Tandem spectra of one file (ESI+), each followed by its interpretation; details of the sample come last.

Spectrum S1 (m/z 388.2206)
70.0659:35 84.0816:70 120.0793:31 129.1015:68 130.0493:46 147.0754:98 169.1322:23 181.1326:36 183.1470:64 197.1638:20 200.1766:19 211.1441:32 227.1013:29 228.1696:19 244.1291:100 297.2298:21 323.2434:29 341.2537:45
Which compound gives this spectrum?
Fragments with one fitting formula: 147.0754 C5H11N2O3+, 84.0816 C5H10N+, 70.0659 C4H8N+. It comes off at 3.5 min.

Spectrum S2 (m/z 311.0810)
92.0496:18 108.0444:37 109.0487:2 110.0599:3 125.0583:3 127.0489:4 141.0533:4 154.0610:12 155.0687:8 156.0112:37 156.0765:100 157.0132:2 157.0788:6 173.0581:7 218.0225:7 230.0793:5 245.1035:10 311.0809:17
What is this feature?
[M+H]+ of C12H14N4O4S, probably Sulfadimethoxine, COc1cc(NS(=O)(=O)c2ccc(N)cc2)nc(OC)n1. It comes off at 4.4 min.
Assigned peaks: 92.0496 = C6H6N+ (*c1ccc(N)cc1); 108.0444 = C6H6NO+; 154.0610 = C6H8N3O2+ (*Nc1cc(OC)nc(OC)n1); 156.0112 = C6H6NO2S+ (*S(=O)(=O)c1ccc(N)cc1); 156.0765 = C6H10N3O2+ (*Nc1cc(OC)nc(OC)n1); 218.0225 = C6H8N3O4S+ (*S(=O)(=O)Nc1cc(OC)nc(OC)n1); 245.1035 = C12H13N4O2+ (H2O2S lost); 311.0809 = C12H15N4O4S+ precursor
Chance of each structure for C12H14N4O4S [M+H]+: Sulfadimethoxine, COc1cc(NS(=O)(=O)c2ccc(N)cc2)nc(OC)n1, p=79%; sulphamoprine, COc1cc(OC)nc(NS(=O)(=O)c2ccc(N)cc2)n1, p=9%; Sulfadoxine, COc1ncnc(NS(=O)(=O)c2ccc(N)cc2)c1OC, p=5%; other, p=7%

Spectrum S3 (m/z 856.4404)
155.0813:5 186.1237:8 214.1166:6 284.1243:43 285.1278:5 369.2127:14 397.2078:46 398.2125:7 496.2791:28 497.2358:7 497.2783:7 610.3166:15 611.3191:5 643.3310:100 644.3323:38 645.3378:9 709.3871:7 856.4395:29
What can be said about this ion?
Ion C37H62N9O14+, likely [M+H]+ of C37H61N9O14; structure open. It comes off at 3.6 min.
Assigned peaks: 155.0813 = C7H11N2O2+; 186.1237 = C8H16N3O2+; 856.4395 = C37H62N9O14+ precursor
Chance of each structure for C37H61N9O14 [M+H]+: CCC(C)C(NC(=O)C(CCC(=O)O)NC(=O)CNC(=O)C1CCCN1C(=O)C(NC(=O)C(N)CC(N)=O)C(C)C)C(=O)NC(C(=O)NC(CCC(=O)O)C(=O)O)C(C)C (in silico), p=7%; CC(C)CC(NC(=O)C(CCC(=O)O)NC(=O)CNC(=O)C1CCCN1C(=O)C(NC(=O)C(N)CC(N)=O)C(C)C)C(=O)NC(C(=O)NC(CCC(=O)O)C(=O)O)C(C)C (in silico), p=4%; other, p=89%

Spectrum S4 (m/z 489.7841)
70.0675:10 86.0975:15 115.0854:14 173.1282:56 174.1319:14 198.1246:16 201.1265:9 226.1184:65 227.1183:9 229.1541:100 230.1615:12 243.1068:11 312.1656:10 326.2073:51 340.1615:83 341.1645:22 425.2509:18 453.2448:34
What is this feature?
Fragments with one fitting formula: 115.0854 C5H11N2O+, 86.0975 C5H12N+. It comes off at 4.2 min.

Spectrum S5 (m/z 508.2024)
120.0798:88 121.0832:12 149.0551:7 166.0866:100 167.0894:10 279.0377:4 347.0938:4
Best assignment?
Best ion formula, uncertain: C21H34NO13+. Another ion of the same compound would help confirm this. It comes off at 0.5 min.
Assigned peaks: 120.0798 = C8H10N+; 166.0866 = C9H12NO2+; 347.0938 = C14H19O10+

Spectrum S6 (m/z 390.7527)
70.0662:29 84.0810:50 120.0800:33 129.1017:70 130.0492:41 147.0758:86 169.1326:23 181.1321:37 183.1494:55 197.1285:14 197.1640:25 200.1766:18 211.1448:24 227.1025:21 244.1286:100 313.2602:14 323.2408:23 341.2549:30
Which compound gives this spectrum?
Fragments with one fitting formula: 84.0810 C5H10N+, 70.0662 C4H8N+. It comes off at 3.4 min.

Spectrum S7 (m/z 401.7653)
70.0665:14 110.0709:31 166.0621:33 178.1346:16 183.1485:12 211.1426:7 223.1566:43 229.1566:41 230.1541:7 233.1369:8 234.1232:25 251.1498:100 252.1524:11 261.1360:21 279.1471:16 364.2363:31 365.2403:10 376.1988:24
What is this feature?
Fragments with one fitting formula: 70.0665 C4H8N+. It comes off at 4.6 min.

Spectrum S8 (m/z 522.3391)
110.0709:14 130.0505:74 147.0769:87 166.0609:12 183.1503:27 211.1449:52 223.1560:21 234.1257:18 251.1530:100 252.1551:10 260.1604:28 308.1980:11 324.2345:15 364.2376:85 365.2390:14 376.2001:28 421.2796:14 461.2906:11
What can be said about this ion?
No annotation. It comes off at 4.7 min.

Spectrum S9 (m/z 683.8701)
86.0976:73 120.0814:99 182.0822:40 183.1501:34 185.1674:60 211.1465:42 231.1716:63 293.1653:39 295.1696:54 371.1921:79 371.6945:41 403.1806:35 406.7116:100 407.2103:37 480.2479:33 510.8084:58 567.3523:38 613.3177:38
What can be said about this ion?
Fragments with one fitting formula: 120.0814 C8H10N+, 86.0976 C5H12N+. It comes off at 4.8 min.

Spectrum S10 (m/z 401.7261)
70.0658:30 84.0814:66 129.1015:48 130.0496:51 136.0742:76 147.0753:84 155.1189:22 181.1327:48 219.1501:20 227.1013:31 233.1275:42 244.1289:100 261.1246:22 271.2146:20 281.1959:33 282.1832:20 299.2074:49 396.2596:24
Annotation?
Fragments with one fitting formula: 155.1189 C8H15N2O+, 147.0753 C5H11N2O3+, 84.0814 C5H10N+, 70.0658 C4H8N+. It comes off at 2.9 min.

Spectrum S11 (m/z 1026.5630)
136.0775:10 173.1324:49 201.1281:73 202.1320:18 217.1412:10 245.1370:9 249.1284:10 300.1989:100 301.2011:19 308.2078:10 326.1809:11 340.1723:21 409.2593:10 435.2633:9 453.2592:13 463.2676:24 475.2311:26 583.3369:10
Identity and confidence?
Fragments with one fitting formula: 173.1324 C13H17+. It comes off at 5.3 min.

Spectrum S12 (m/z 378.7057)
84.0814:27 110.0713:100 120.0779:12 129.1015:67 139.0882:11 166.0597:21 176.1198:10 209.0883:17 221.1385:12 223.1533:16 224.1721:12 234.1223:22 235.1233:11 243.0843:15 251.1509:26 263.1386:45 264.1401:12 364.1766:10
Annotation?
Fragments with one fitting formula: 84.0814 C5H10N+. It comes off at 3.2 min.

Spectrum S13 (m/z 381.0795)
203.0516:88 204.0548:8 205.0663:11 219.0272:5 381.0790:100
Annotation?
The ion is C15H18NaO10+. A better scan would help confirm this. It comes off at 0.3 min.
Assigned peaks: 203.0516 = C6H12NaO6+; 219.0272 = C9H8NaO5+; 381.0790 = C15H18NaO10+ precursor

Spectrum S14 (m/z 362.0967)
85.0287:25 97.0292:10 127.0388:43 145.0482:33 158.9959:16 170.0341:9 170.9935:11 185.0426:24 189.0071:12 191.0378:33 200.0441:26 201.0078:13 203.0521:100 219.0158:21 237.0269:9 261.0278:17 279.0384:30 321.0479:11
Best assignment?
Neutral losses: C6H10O5 to 200.0441. Fragments with one fitting formula: 85.0287 C4H5O2+. It comes off at 0.4 min.

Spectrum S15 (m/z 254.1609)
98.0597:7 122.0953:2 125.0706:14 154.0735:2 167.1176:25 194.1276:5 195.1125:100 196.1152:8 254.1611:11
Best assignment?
[M+H]+ of C11H19N5O2; a weak lead is Verpacamide A, NC(N)=NCCCC1NC(=O)C2CCCN2C1=O or something close to it. Likely class: Carboxylic acids and derivatives. It comes off at 0.4 min.
Assigned peaks: 98.0597 = C5H8NO+; 125.0706 = C6H9N2O+; 167.1176 = C9H15N2O+ (C2H5N3O lost); 194.1276 = C10H16N3O+ (CH4N2O lost); 195.1125 = C10H15N2O2+ (CH5N3 lost); 254.1611 = C11H20N5O2+ precursor
Chance of each structure for C11H19N5O2 [M+H]+: Verpacamide A, NC(N)=NCCCC1NC(=O)C2CCCN2C1=O, p=59%; other, p=41%

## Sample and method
Source given for the study: food metagenome
Acquired on: maXis
Sample metadata: material: food; extract: ethanol-water; method: C18 reverse phase, positive ESI, maXis Impact HD
Title: GFOP - Food - Plate1-26;28
Accession: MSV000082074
